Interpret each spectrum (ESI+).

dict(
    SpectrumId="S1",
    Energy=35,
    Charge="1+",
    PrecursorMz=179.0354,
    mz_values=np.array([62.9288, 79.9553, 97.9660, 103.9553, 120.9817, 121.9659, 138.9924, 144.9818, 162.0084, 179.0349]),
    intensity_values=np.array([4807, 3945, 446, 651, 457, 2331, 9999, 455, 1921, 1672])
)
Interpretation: Reads as inorganic or metal-containing ion. This scan alone may not settle the call. Elutes at 460 s.

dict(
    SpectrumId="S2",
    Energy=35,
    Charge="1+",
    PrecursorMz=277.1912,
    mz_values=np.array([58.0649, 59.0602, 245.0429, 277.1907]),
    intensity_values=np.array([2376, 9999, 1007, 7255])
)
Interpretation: Best ion formula, uncertain: C16H25N2O2+. Elutes at 460 s.
Fragment ions: 58.0649 = C3H8N+ | 59.0602 = C2H7N2+ | 277.1907 = C16H25N2O2+ precursor

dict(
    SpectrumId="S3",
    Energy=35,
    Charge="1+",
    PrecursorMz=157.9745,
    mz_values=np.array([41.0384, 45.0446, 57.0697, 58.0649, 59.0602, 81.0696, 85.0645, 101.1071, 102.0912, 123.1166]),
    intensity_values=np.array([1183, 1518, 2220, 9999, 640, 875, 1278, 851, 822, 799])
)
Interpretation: Unassigned. The spectrum may be mixed. Elutes at 460 s.

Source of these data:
Sample origin: Homo sapiens
Acquired on: Thermo Orbitrap Fusion Lumos Tribrid
Method: HILIC positive mode
Material: CAR-T cells
Health: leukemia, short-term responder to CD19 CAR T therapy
Treatment: rapamycin (mTOR inhibitor)
Run details: outcome: Short term responders
Dataset: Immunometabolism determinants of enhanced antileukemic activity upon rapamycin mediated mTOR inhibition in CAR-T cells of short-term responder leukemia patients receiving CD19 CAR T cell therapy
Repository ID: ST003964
